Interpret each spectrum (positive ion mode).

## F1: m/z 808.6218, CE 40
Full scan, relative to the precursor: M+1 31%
57.035 80 C3H5O+
57.071 68 C4H9+
67.055 396 C5H7+
69.071 144 C5H9+
79.055 270 C6H7+
81.071 262 C6H9+
83.086 65 C6H11+
91.055 362 C7H7+
93.071 207 C7H9+
95.086 222 C7H11+
97.066 85 C6H9O+
105.070 150 C8H9+
107.086 91 C8H11+
109.102 64 C8H13+
119.086 152 C9H11+
121.102 71 C9H13+
133.102 81 C10H13+
184.073 114 C9H12O4+•
203.180 103 C15H23+
350.377 127
361.274 999
448.355 375
ID: Composition C47H87NO7P+; not identified further. Class: Glycerophospholipids. Eluted at 451 s.

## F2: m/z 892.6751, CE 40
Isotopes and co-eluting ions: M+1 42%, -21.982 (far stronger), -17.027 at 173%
67.055 172 C5H7+
69.071 153 C5H9+
71.074 184
71.086 50 C5H11+
79.055 48 C6H7+
81.071 183 C6H9+
83.086 118 C6H11+
85.102 49 C6H13+
86.097 882 C5H12N+
93.071 45 C7H9+
95.086 243 C7H11+
97.102 59 C7H13+
109.102 80 C8H13+
125.000 80
146.982 999 C2H5NaO4P+
184.074 305
301.794 40
687.623 77
709.611 410
833.603 442
833.769 60
892.678 479 C50H96NNaO8P+ precursor
ID: Ion C50H96NNaO8P+, likely [M+Na]+ of C50H96NO8P; structure open. Class: Glycerophospholipids. Eluted at 453 s.

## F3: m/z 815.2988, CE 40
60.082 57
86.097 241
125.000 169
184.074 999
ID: Fragments with one fitting formula: 86.097 C5H12N+, 60.082 C3H10N+. Eluted at 454 s.

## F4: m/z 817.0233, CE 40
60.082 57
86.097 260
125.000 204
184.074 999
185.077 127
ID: Fragments with one fitting formula: 86.097 C5H12N+, 60.082 C3H10N+. The spectrum may be mixed. Eluted at 454 s.

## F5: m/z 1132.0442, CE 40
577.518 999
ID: Ion formula probably C70H140NaO8+. Another ion of the same compound would help confirm this. Some main peaks are unassigned, so the spectrum may be mixed. Eluted at 458 s.

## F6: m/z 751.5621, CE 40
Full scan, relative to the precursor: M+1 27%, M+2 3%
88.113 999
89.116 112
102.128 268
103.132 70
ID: Fragments with one fitting formula: 102.128 C6H16N+, 88.113 C5H14N+. Tentative formulas, best first: C46H75N2O6+ (score 0.12, explains 64%). Eluted at 466 s.

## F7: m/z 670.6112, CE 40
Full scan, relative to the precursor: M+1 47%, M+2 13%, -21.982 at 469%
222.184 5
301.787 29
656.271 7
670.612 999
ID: Composition C42H81NNaO3+; not identified further. Another ion of the same compound would help confirm this. Eluted at 469 s.

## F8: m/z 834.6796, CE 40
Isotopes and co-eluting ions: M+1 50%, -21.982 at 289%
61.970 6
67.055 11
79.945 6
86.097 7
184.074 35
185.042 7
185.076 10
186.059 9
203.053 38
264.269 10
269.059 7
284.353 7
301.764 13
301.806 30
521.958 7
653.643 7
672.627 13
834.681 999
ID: Fragments with one fitting formula: 86.097 C5H12N+, 67.055 C5H7+. Eluted at 469 s.

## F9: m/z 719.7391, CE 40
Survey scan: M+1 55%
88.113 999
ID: Fragments with one fitting formula: 88.113 C5H14N+. Tentative formulas, best first: C47H95N2O2+ (score 0.75, explains 73%). If right, neutral C47H94N2O2, [M+H]+. Eluted at 472 s.

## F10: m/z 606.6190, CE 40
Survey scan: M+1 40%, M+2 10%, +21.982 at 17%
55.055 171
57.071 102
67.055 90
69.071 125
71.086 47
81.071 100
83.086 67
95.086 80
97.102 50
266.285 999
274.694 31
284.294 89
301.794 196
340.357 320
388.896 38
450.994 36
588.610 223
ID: Composition C40H80NO2+; not identified further. Eluted at 475 s.

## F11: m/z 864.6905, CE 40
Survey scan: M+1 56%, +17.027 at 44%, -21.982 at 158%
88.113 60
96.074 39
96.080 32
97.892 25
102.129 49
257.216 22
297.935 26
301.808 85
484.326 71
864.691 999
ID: Composition C49H95NNaO9+; not identified further. Another ion of the same compound would help confirm this. Eluted at 475 s.

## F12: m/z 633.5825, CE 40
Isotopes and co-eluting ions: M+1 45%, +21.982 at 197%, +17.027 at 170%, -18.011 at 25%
55.055 392 C4H7+
57.034 344 C3H5O+
57.071 897 C4H9+
67.055 936 C5H7+
69.071 463 C5H9+
71.086 617 C5H11+
79.055 501 C6H7+
81.071 999 C6H9+
83.086 347 C6H11+
85.102 334 C6H13+
91.055 256 C7H7+
93.071 561 C7H9+
95.086 773 C7H11+
107.086 488 C8H11+
121.102 427 C9H13+
266.285 666
267.289 481
299.273 329
317.284 481
391.322 913
393.337 292
615.633 327
ID: Ion formula probably C41H77O4+. Eluted at 478 s.

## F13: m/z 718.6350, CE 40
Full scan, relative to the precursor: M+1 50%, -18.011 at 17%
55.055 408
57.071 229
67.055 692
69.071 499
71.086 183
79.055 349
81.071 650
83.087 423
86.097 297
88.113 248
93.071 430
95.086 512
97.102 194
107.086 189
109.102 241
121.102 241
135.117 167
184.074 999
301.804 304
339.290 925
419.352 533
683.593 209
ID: Fragments with one fitting formula: 135.117 C10H15+, 121.102 C9H13+, 109.102 C8H13+, 107.086 C8H11+, 97.102 C7H13+, 95.086 C7H11+, 93.071 C7H9+, 88.113 C5H14N+, 86.097 C5H12N+, 81.071 C6H9+, 79.055 C6H7+, 71.086 C5H11+, 69.071 C5H9+, 55.055 C4H7+. Eluted at 478 s.

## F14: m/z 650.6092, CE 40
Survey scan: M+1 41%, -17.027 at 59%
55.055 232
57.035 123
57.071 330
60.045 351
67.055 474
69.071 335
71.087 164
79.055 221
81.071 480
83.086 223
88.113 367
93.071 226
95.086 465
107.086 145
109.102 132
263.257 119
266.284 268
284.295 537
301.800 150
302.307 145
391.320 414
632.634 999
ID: Fragments with one fitting formula: 109.102 C8H13+, 107.086 C8H11+, 95.086 C7H11+, 93.071 C7H9+, 88.113 C5H14N+, 83.086 C6H11+, 81.071 C6H9+, 79.055 C6H7+, 69.071 C5H9+, 67.055 C5H7+, 60.045 C2H6NO+. Eluted at 479 s.

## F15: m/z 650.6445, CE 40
55.055 290 C4H7+
57.034 139 C3H5O+
57.071 309 C4H9+
60.045 327 C2H6NO+
67.055 409 C5H7+
69.071 346 C5H9+
70.066 152 C4H8N+
71.086 172 C5H11+
79.055 156 C6H7+
81.071 417 C6H9+
83.086 251 C6H11+
88.113 367 C5H14N+
93.071 170 C7H9+
95.086 378 C7H11+
97.102 147 C7H13+
109.102 148 C8H13+
263.257 126
266.285 375
284.295 488
302.306 182
391.322 298
632.636 999
ID: Composition C42H84NO3+; not identified further. The spectrum may be mixed. Eluted at 480 s.

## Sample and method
Source: Homo sapiens; Rickettsia parkeri
MS platform: Thermo Q Exactive HF hybrid Orbitrap
Study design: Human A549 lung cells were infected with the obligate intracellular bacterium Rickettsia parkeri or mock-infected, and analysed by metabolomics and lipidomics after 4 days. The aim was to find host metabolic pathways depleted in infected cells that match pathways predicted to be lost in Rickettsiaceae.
Sample: material: A549 cells; time: 4 days; strain: A549; treatment: Rickettsia parkeri infection
Dataset: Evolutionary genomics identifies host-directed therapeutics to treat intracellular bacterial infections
